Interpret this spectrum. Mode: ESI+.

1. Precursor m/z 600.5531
- 264.2712[139] (C18H34N+)
- 265.2551[86] (C18H33O+)
- 282.2806[226] (C18H36NO+)
- 300.2854[97]
- 318.3079[63]
- 342.2969[55]
- 383.3176[110]
- 564.5410[140]
- 582.5432[999] (C36H72NO4+ (loss of H2O))
- 600.5542[653] (precursor)
Likely formula C36H73NO5 ([M+H]+, ion C36H74NO5+). Elutes at 11.4 min.

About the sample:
Source given for the study: unidentified soil organisms
MS platform: TripleTOF 5600
Study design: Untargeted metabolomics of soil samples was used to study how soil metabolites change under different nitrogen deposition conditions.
Method: positive mode, TripleTOF 5600
Material: soil
Project: Nitrogen deposition soil samples
Accession: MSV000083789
